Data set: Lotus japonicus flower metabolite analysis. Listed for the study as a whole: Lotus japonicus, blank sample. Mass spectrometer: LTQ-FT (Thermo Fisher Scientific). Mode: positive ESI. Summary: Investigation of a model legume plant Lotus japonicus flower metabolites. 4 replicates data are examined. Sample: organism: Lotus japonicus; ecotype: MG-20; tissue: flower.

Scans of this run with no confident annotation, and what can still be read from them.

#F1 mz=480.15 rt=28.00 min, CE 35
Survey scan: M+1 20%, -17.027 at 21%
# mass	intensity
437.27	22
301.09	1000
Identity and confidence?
Tentative composition C22H26NO11+. A better scan would help confirm this. (p = 0.71)

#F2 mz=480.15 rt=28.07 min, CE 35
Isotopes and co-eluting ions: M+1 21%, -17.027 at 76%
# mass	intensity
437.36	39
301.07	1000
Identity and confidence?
Tentative composition C22H26NO11+. (p = 0.72)

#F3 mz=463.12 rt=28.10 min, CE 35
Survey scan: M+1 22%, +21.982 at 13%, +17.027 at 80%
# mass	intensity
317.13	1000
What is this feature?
Tentative composition C22H23O11+. Another ion of the same compound would help confirm this.

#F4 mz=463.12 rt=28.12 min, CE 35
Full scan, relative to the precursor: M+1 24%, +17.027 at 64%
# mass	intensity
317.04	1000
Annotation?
Tentative composition C22H23O11+. Another ion of the same compound would help confirm this.

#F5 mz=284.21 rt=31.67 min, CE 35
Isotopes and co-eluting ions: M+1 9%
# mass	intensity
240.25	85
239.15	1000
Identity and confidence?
Tentative composition C12H30NO6+.

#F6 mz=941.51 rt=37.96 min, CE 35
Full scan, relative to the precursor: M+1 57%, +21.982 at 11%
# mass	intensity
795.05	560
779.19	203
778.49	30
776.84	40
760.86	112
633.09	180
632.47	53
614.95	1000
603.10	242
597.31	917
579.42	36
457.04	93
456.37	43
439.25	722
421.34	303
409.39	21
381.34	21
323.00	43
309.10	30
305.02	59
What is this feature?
Tentative composition C48H77O18+.

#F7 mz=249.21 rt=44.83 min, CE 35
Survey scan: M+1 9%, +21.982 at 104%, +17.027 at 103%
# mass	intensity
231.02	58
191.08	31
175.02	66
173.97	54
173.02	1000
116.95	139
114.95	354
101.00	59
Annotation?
Likely inorganic or metal-containing ion. A better scan would help confirm this. (p = 0.78)

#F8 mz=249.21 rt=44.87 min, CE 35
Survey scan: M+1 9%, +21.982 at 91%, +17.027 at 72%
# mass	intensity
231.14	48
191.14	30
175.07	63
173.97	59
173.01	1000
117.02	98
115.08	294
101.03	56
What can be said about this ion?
Likely inorganic or metal-containing ion. A better scan would help confirm this. (p = 0.78)

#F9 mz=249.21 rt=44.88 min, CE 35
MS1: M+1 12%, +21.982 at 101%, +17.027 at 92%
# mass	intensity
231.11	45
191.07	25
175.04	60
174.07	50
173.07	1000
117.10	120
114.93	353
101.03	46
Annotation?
Likely inorganic or metal-containing ion. A better scan would help confirm this. (p = 0.78)

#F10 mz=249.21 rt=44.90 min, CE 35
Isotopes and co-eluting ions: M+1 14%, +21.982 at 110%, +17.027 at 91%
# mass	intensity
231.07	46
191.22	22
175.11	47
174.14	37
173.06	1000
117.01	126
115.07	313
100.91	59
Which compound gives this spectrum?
Likely inorganic or metal-containing ion. A better scan would help confirm this. (p = 0.78)

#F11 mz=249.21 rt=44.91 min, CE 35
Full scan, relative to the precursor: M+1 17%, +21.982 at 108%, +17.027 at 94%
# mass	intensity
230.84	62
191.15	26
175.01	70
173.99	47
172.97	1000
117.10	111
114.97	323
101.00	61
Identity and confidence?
Likely inorganic or metal-containing ion. A better scan would help confirm this. (p = 0.78)

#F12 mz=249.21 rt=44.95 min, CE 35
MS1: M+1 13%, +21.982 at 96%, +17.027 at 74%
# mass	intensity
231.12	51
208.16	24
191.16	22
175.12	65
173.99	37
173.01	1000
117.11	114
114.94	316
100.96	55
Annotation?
Likely inorganic or metal-containing ion. A better scan would help confirm this. (p = 0.78)

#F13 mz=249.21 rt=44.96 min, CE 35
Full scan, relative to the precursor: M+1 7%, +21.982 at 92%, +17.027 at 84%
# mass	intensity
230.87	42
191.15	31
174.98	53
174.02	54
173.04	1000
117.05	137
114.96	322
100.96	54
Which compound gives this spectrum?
Likely inorganic or metal-containing ion. A better scan would help confirm this. (p = 0.78)

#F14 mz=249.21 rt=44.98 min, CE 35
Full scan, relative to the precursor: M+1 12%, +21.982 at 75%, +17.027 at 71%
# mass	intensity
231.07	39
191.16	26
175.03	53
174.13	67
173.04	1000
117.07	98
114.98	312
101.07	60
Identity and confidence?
Likely inorganic or metal-containing ion. A better scan would help confirm this. (p = 0.78)

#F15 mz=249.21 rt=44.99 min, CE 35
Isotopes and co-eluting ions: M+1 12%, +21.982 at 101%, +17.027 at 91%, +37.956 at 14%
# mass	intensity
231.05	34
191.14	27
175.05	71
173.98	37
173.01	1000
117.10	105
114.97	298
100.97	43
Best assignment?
Likely inorganic or metal-containing ion. A better scan would help confirm this. (p = 0.78)

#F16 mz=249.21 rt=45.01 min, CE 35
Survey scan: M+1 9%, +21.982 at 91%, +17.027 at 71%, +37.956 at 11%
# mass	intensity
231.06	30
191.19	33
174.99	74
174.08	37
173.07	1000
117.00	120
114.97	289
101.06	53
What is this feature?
Likely inorganic or metal-containing ion. A better scan would help confirm this. (p = 0.78)

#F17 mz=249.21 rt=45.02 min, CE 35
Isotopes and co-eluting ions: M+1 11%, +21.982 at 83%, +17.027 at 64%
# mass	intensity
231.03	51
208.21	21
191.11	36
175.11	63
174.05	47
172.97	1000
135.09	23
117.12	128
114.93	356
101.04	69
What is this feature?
Likely inorganic or metal-containing ion. (p = 0.80)

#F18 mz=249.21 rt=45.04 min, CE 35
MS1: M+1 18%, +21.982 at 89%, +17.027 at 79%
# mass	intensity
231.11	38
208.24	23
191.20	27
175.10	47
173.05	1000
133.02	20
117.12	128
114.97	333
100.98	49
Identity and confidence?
Likely inorganic or metal-containing ion. A better scan would help confirm this. (p = 0.78)

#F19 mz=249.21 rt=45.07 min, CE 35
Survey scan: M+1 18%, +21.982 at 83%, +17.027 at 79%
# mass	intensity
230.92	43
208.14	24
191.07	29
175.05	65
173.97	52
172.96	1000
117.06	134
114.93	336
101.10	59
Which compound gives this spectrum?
Likely inorganic or metal-containing ion. A better scan would help confirm this. (p = 0.78)

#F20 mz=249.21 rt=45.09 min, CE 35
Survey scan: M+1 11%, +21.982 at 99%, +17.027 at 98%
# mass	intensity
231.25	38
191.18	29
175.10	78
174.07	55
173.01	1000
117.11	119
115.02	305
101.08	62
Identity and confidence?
Likely inorganic or metal-containing ion. A better scan would help confirm this. (p = 0.78)

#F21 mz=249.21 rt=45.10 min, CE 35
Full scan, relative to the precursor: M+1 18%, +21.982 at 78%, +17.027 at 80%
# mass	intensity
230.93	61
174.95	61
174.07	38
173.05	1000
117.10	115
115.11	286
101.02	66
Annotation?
Likely inorganic or metal-containing ion. A better scan would help confirm this. (p = 0.78)

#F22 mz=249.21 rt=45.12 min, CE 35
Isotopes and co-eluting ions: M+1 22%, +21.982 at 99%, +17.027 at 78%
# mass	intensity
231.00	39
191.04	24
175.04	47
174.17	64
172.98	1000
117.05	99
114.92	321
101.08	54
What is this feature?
Likely inorganic or metal-containing ion. A better scan would help confirm this. (p = 0.78)
